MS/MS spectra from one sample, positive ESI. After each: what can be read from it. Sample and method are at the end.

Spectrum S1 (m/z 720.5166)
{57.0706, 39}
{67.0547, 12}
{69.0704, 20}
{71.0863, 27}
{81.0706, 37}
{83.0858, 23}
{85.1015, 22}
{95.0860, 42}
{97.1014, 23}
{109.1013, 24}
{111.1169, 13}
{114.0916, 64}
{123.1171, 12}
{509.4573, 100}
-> Tentative formulas, best first: C38H75NO9P+ 0.87. Top candidate: [M+H]+ of C38H74NO9P. Assuming C38H75NO9P+: fragment formulas: 509.4573 C32H61O4+, 123.1171 C9H15+, 114.0916 C6H12NO+, 111.1169 C8H15+, 109.1013 C8H13+, 97.1014 C7H13+, 95.0860 C7H11+, 85.1015 C6H13+, 83.0858 C6H11+, 81.0706 C6H9+, 71.0863 C5H11+, 69.0704 C5H9+, 67.0547 C5H7+, 57.0706 C4H9+. Eluted at 413 s.

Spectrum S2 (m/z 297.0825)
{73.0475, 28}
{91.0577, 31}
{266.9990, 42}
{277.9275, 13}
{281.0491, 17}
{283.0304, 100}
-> Probably not a sample metabolite as such: iron adduct ion, FeC10H25O4S+. Estimated probability 0.68. Eluted at 364 s.

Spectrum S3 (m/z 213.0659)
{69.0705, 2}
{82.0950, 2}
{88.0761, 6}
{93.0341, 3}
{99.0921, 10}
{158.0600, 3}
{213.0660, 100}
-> Small ions: 99.0921 C5H11N2+, 93.0341 C6H5O+, 88.0761 C4H10NO+. Eluted at 275 s.

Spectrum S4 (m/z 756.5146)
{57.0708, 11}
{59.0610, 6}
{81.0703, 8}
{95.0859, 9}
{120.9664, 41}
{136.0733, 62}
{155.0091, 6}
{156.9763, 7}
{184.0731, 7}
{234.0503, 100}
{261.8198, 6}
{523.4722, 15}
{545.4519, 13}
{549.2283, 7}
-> Small ions: 95.0859 C7H11+, 81.0703 C6H9+, 59.0610 C2H7N2+. Eluted at 430 s.

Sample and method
The study covers: Botrytis cinerea, Bacillus subtilis
Instrument: Q Exactive HF
Method: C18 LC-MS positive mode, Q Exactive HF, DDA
Project: Botrytis-Bacillus - Interaction
Keywords: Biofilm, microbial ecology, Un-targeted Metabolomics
